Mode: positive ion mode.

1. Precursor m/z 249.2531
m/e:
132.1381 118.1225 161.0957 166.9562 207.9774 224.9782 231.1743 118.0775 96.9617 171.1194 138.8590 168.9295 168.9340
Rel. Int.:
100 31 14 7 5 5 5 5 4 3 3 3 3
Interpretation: By mass alone: 132.1381 C7H18NO+, 118.1225 C6H16NO+. Retention time: 86.1 min.

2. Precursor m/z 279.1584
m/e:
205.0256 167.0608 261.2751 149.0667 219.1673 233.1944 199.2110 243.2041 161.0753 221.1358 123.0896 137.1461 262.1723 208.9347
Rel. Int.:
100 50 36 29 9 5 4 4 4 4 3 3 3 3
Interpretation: Composition C16H23O4+; not identified further. This scan alone may not settle the call. Much of the strong signal is not assigned to this ion. Retention time: 86.4 min.

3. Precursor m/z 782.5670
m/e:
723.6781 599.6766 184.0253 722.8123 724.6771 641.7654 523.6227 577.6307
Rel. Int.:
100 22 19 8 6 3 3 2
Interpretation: Tentative composition C44H81NO8P+. Much of the strong signal is not assigned to this ion. Retention time: 86.6 min.

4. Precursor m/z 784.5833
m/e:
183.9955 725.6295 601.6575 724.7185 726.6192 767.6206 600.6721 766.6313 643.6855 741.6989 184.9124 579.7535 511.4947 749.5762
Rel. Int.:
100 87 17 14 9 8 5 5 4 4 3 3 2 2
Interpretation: Likely the lipid PC 36:3 (C44H82NO8P, [M+H]+). Retention time: 86.6 min.

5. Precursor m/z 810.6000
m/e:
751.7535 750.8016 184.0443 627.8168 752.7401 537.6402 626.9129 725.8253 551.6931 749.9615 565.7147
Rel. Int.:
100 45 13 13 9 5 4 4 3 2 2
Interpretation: Composition C46H85NO8P+; not identified further. Much of the strong signal is not assigned to this ion. Retention time: 86.8 min.

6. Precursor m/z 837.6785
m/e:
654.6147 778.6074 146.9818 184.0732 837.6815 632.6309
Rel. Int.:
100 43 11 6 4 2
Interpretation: Likely the lipid SM 42:1;O2 (C47H95N2O6P, [M+Na]+). Retention time: 86.8 min.

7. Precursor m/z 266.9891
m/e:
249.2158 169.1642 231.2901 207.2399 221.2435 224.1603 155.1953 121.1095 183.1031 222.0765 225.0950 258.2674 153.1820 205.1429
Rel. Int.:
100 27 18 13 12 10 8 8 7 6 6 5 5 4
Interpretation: Likely inorganic or metal-containing ion. This scan alone may not settle the call. Retention time: 86.9 min.

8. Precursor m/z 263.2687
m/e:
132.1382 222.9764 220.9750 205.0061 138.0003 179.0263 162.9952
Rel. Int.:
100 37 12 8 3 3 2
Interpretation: Tentative composition C14H35N2O2+. Retention time: 87.0 min.

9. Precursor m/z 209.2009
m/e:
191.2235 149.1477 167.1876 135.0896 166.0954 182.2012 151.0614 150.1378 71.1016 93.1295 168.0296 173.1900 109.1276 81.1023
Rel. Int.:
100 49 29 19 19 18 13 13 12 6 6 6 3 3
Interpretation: Composition C13H25N2+; not identified further. This scan alone may not settle the call. Much of the strong signal is not assigned to this ion. Retention time: 87.1 min.

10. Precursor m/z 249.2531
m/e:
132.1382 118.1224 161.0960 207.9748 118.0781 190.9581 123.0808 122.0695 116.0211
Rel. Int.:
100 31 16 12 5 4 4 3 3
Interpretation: By mass alone: 132.1382 C7H18NO+, 118.1224 C6H16NO+. Retention time: 87.1 min.

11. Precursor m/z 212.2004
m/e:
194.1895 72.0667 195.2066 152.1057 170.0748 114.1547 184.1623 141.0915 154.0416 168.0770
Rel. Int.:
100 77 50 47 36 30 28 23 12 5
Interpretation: Tentative composition C13H26NO+. Much of the strong signal is not assigned to this ion. Retention time: 87.4 min.

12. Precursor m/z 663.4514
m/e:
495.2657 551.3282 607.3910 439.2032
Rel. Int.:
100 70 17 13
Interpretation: Likely Tris(2,4-di-tert-butylphenyl)phosphate, CC(C)(C)c1ccc(OP(=O)(Oc2ccc(C(C)(C)C)cc2C(C)(C)C)Oc2ccc(C(C)(C)C)cc2C(C)(C)C)c(C(C)(C)C)c1 (C42H63O4P, [M+H]+). Class: Organic phosphoric acids and derivatives. Retention time: 87.4 min.
Chance of each structure for C42H63O4P [M+H]+: Tris(2,4-di-tert-butylphenyl)phosphate, CC(C)(C)c1ccc(OP(=O)(Oc2ccc(C(C)(C)C)cc2C(C)(C)C)Oc2ccc(C(C)(C)C)cc2C(C)(C)C)c(C(C)(C)C)c1 0.80 | tris(3,5-ditert-butylphenyl) phosphate, CC(C)(C)c1cc(OP(=O)(Oc2cc(C(C)(C)C)cc(C(C)(C)C)c2)Oc2cc(C(C)(C)C)cc(C(C)(C)C)c2)cc(C(C)(C)C)c1 0.04 | not listed 0.16

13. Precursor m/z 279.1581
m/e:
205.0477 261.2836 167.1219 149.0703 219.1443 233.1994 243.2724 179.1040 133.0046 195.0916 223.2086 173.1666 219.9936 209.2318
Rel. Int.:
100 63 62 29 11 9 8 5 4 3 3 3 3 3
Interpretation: Composition C16H23O4+; not identified further. This scan alone may not settle the call. Much of the strong signal is not assigned to this ion. Retention time: 87.4 min.

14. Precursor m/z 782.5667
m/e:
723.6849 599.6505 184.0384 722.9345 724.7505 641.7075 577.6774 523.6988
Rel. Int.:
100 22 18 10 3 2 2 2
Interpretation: Tentative composition C44H81NO8P+. Much of the strong signal is not assigned to this ion. Retention time: 87.6 min.

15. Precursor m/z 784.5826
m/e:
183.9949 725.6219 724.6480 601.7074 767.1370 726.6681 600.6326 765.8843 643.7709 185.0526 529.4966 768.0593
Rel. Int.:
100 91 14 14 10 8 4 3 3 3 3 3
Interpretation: Likely the lipid PC 36:3 (C44H82NO8P, [M+H]+). Retention time: 87.7 min.

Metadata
Sample origin: Papio anubis
Mass spectrometer: LTQ Orbitrap Velos (Thermo Scientific)
Study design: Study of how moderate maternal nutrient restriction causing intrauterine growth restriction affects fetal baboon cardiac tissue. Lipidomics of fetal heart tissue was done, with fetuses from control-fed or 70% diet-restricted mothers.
Material: fetal cardiac tissue
Study: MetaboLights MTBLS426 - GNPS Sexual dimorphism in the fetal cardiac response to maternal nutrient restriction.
